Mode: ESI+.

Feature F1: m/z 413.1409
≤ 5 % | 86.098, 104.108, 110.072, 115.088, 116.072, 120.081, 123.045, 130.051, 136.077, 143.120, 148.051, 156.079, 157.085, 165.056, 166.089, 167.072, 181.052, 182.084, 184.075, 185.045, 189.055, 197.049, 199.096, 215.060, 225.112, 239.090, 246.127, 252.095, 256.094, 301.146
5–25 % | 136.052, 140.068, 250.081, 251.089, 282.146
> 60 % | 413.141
Precursor loses C6H10O5 to 251.089. By mass alone: 120.081 C8H10N+. Often a marker: 120.081 (phenylalanine immonium); isomers are possible. It comes off at 43 s.

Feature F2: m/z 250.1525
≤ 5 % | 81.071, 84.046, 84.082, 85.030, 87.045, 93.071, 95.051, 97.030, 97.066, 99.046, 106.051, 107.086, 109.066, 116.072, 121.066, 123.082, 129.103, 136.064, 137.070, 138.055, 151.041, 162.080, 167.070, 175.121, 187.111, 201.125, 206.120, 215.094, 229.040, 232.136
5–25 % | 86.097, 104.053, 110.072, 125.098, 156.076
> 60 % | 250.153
By mass alone: 156.076 C6H10N3O2+, 107.086 C8H11+, 86.097 C5H12N+. Often a marker: 86.097 (leucine or isoleucine immonium); isomers are possible. It comes off at 44 s.

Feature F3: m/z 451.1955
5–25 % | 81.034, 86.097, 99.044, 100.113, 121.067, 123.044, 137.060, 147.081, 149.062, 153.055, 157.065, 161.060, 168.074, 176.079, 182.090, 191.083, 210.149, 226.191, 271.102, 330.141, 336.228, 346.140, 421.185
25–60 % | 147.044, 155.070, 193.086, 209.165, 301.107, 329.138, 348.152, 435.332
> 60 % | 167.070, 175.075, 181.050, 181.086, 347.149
Precursor loses CH2O to 421.185. By mass alone: 153.055 C8H9O3+, 123.044 C7H7O2+, 100.113 C6H14N+. It comes off at 150 s.

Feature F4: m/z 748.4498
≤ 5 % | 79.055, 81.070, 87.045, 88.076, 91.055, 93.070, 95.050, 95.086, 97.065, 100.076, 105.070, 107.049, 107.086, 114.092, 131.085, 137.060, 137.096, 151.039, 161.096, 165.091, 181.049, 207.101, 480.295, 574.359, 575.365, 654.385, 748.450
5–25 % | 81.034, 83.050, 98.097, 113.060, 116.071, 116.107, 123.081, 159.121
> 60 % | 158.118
Likely formula C37H65NO14 ([M+H]+, ion C37H66NO14+). This scan alone may not settle the call. Confidence 0.76. It comes off at 201 s.
Candidates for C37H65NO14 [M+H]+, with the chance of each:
erythromycin E, CCC1OC(=O)C2COC3(CC(C)(OC)C(O)C(C)O3)OC2C(C)C(OC2OC(C)CC(N(C)C)C2O)C(C)(O)CC(C)C(=O)C(C)C(O)C1(C)O 35%
none of these 65%

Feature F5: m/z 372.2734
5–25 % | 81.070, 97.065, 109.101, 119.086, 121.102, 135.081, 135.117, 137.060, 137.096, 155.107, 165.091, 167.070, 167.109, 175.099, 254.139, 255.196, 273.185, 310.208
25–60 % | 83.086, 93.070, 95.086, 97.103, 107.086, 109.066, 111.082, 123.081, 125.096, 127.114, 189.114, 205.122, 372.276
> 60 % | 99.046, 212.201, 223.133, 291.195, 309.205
Ion formula probably C20H38NO5+. Confidence 0.81. It comes off at 220 s.

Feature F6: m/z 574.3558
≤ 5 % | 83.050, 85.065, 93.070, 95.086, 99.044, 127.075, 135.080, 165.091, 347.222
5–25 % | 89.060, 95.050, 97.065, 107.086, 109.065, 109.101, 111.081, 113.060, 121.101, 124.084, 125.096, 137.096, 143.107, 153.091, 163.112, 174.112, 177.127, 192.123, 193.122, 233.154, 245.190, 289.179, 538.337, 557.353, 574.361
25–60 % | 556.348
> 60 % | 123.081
Precursor loses H2O to 556.348. Main product ions: 556.348 C29H50NO9+, 123.081 C8H11O+, 113.060 C6H9O2+. Likely formula C29H51NO10 ([M+H]+, ion C29H52NO10+). Confidence 0.84. It comes off at 231 s.

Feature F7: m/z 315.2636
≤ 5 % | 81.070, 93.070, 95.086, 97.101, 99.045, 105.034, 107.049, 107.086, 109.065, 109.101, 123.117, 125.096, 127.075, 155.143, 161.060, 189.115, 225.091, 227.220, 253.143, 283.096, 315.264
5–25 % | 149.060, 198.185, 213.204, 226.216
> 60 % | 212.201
[M+H]+ of C17H34N2O3; best candidate, uncertain: 2-[3-(decanoylamino)propyl-dimethylazaniumyl]acetate, CCCCCCCCCC(=O)NCCC[N+](C)(C)CC(=O)[O-]. Confidence 0.64. It comes off at 233 s.
Candidates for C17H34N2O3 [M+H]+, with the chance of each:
2-[3-(decanoylamino)propyl-dimethylazaniumyl]acetate, CCCCCCCCCC(=O)NCCC[N+](C)(C)CC(=O)[O-] 64%
none of these 36%

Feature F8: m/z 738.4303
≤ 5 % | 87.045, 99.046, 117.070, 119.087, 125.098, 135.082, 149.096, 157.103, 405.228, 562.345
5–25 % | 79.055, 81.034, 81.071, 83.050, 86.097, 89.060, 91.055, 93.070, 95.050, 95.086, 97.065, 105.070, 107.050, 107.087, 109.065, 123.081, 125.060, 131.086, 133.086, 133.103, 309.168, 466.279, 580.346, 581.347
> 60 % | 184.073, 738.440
By mass alone: 89.060 C4H9O2+, 83.050 C5H7O+, 81.034 C5H5O+. Often a marker: 89.060 (polyethylene glycol unit); isomers are possible. It comes off at 243 s.

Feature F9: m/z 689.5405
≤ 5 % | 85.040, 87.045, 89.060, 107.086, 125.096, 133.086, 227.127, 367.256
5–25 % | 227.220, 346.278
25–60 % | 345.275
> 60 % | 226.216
Peaks explained: 345.275 C18H37N2O4+, 226.216 C14H28NO+. Ion formula probably C36H73N4O8+. Confidence 0.86. It comes off at 253 s.
Candidates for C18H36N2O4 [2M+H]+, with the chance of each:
CCCCCCCCCCCC(=O)NCCN(CCO)CC(=O)O 30%
none of these 70%

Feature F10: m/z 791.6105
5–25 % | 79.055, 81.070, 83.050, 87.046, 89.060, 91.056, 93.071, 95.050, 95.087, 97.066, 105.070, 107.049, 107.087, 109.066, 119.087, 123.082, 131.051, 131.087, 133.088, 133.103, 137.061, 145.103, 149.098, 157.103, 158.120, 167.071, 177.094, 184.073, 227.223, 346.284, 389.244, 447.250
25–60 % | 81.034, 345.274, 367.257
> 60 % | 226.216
By mass alone: 83.050 C5H7O+, 81.034 C5H5O+, 79.055 C6H7+. It comes off at 254 s.

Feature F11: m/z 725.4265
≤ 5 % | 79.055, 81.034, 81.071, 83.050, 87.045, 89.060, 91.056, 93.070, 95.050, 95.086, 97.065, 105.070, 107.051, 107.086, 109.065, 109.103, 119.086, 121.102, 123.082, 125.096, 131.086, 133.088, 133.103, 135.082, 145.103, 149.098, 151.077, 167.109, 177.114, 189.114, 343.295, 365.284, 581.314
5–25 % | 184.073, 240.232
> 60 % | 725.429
By mass alone: 107.086 C8H11+, 89.060 C4H9O2+, 79.055 C6H7+. Often a marker: 89.060 (polyethylene glycol unit); isomers are possible. It comes off at 263 s.

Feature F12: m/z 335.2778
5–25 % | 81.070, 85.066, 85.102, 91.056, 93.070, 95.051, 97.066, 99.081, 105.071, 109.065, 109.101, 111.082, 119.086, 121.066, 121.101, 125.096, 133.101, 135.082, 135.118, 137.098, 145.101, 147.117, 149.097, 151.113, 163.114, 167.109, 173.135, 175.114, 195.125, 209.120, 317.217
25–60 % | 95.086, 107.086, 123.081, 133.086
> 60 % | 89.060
Ion formula probably C18H39O5+. This ion alone may not settle the call. Confidence 0.79. It comes off at 291 s.

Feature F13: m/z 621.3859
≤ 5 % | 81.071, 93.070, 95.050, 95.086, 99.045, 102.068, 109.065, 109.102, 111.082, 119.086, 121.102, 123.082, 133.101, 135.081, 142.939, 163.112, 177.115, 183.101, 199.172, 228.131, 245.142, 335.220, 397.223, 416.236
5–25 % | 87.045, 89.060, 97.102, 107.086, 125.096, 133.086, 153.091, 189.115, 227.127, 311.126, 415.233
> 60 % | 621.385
By mass alone: 133.086 C6H13O3+, 125.096 C8H13O+, 89.060 C4H9O2+. Often a marker: 133.086 (polyethylene glycol unit), 89.060 (polyethylene glycol unit); isomers are possible. It comes off at 298 s.

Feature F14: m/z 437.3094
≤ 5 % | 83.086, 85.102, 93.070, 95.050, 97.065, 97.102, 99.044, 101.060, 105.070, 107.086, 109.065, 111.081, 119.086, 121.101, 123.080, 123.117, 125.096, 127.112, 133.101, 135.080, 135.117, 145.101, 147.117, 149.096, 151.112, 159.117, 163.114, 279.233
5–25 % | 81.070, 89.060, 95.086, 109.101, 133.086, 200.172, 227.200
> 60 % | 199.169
[M+H]+ of C22H44O8; best candidate, uncertain: CCCCCCCCCC(=O)OCCOCCOCCOCCOCCOCCO. Confidence 0.53. It comes off at 308 s.
Candidates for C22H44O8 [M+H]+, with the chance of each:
CCCCCCCCCC(=O)OCCOCCOCCOCCOCCOCCO 53%
none of these 47%

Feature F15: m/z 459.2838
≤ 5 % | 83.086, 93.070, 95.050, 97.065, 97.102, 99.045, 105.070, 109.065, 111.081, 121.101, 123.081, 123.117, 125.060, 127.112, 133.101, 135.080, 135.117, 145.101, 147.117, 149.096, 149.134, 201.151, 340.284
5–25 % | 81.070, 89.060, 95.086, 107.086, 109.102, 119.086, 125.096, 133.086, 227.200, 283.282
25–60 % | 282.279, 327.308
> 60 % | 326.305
By mass alone: 109.102 C8H13+, 95.086 C7H11+, 89.060 C4H9O2+. It comes off at 308 s.

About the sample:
Listed for the study as a whole: Homo sapiens, environmental samples
Mass spectrometer: Orbitrap (Q-Exactive)
Preparation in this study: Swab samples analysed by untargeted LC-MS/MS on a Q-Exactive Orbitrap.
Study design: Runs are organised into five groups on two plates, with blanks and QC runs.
Material: swab
